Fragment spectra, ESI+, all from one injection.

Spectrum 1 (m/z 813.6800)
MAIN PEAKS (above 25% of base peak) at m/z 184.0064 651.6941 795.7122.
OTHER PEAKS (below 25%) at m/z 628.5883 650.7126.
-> Tentatively the lipid SM 42:2;O2 (C47H93N2O6P, [M+H]+). A better scan would help confirm this. Confidence 0.56. Observed at 3331 s.
Annotated peaks: 650.7126 C44H92NO+; 651.6941 C44H91O2+

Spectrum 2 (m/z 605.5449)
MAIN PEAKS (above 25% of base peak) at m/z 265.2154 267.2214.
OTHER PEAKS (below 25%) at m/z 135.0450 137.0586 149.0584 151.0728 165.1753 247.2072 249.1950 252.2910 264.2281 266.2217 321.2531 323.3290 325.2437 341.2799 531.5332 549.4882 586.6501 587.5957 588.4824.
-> Tentative composition C39H73O4+. Observed at 3333 s.

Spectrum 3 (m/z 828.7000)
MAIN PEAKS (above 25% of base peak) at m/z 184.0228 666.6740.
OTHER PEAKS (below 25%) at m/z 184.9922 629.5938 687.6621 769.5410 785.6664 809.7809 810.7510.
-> Tentative composition C52H94NO6+. Confidence 0.54. Observed at 3333 s.
Annotated peaks: 184.0228 C7H6NO5+

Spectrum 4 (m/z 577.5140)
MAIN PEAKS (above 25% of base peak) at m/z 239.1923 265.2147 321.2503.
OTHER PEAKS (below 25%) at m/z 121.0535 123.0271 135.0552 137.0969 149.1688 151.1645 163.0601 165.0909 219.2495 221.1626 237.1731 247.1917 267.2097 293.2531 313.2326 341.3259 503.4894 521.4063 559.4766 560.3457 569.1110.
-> Tentative composition C37H69O4+. Observed at 3335 s.

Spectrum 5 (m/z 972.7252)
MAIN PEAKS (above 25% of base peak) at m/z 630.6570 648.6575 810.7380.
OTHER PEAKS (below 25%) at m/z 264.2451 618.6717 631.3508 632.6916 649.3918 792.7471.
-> Ion formula C54H102NO13+; adduct and structure open. A better scan would help confirm this. Observed at 3340 s.

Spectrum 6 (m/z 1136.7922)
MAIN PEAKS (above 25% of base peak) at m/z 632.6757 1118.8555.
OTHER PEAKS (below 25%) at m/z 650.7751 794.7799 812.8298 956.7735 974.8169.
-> Tentative composition C60H114NO18+. A better scan would help confirm this. Much of the strong signal is not assigned to this ion. Observed at 3341 s.

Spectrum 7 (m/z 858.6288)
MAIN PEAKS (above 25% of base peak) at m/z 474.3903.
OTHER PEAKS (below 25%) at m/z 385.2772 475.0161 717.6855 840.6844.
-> Ion formula C51H89NO7P+; adduct and structure open. Likely class: Glycerophospholipids. A better scan would help confirm this. Confidence 0.96. Observed at 3348 s.
Annotated peaks: 474.3903 C30H52NO3+

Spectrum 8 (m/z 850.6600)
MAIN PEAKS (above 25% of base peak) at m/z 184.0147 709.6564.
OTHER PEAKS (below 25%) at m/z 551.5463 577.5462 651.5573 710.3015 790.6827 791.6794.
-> Tentative composition C50H93NO7P+. Observed at 3353 s.
Annotated peaks: 184.0147 C7H7NO3P+; 709.6564 C45H90O3P+

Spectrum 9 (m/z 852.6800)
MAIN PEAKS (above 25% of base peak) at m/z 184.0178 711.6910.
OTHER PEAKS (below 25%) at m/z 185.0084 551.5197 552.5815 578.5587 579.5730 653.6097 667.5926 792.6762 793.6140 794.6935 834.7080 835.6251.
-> Tentative composition C50H95NO7P+. A better scan would help confirm this. Observed at 3359 s.

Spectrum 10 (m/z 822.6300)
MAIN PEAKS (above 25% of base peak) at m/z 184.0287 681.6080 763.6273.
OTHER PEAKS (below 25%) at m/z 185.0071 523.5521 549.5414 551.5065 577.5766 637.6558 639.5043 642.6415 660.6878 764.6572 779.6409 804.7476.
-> Tentative composition C48H89NO7P+. Observed at 3366 s.

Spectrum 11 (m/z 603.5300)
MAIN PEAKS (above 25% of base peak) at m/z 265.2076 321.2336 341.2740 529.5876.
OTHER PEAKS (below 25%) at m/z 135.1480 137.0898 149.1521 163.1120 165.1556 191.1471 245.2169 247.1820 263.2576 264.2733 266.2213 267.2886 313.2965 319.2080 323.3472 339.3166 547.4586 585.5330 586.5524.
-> Tentative composition C39H71O4+. Observed at 3369 s.

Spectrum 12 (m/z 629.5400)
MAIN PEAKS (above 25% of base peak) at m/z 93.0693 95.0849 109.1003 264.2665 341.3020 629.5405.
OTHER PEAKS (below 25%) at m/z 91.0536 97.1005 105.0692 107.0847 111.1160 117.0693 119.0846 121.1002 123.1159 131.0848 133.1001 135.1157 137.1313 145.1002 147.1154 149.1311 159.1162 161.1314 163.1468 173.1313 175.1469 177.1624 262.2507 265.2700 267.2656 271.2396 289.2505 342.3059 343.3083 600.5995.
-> By mass alone: 173.1313 C13H17+, 163.1468 C12H19+, 149.1311 C11H17+, 147.1154 C11H15+, 145.1002 C11H13+, 137.1313 C10H17+, 135.1157 C10H15+, 133.1001 C10H13+, 131.0848 C10H11+, 123.1159 C9H15+, 121.1002 C9H13+, 119.0846 C9H11+, 111.1160 C8H15+, 109.1003 C8H13+, 107.0847 C8H11+, 105.0692 C8H9+, 97.1005 C7H13+, 95.0849 C7H11+, 93.0693 C7H9+, 91.0536 C7H7+. Formula candidates: C36H73N2O6+, score 0.44. Observed at 3374 s.

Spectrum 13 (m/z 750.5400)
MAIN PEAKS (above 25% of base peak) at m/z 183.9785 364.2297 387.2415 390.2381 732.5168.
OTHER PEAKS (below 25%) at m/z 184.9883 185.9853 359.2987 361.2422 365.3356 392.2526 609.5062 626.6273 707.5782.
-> Tentative composition C43H77NO7P+. Likely class: Glycerophospholipids. A better scan would help confirm this. Confidence 0.88. Observed at 3376 s.
Annotated peaks: 390.2381 C19H37NO5P+; 392.2526 C19H39NO5P+

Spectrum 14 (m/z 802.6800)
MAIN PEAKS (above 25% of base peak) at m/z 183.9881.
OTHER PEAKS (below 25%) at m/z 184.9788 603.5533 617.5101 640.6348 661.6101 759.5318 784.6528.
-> Tentative composition C46H94N2O6P+. What was isolated is the M+1 isotope of that ion. Observed at 3377 s.

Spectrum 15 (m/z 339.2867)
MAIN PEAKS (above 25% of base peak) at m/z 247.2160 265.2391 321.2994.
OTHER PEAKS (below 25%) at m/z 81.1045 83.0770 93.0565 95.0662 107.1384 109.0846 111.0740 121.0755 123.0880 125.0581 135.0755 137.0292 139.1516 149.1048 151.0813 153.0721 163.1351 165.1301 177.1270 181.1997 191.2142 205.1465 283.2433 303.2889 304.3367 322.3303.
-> Tentative composition C21H39O3+. A better scan would help confirm this. Much of the strong signal is not assigned to this ion. Observed at 3387 s.

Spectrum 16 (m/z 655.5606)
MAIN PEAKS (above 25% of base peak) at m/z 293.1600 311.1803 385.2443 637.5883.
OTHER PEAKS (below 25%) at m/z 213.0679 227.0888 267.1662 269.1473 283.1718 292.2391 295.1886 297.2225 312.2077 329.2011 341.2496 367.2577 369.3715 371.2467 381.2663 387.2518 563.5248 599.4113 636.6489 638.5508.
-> Ion formula C43H75O4+; adduct and structure open. A better scan would help confirm this. Much of the strong signal is not assigned to this ion. Observed at 3388 s.

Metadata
Organism or sample type: Homo sapiens
MS platform: LTQ Orbitrap Velos
Preparation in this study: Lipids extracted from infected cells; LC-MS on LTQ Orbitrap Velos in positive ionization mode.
Sample metadata: method: lipidomics, positive ionization, LTQ Orbitrap Velos; dose: MOI 5; strain: 2B4; treatment: icSARS-CoV delta ORF6 mutant infection; material: cells; time: 72 h post-infection
Project: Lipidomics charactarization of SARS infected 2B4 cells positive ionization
Keywords: proteomics
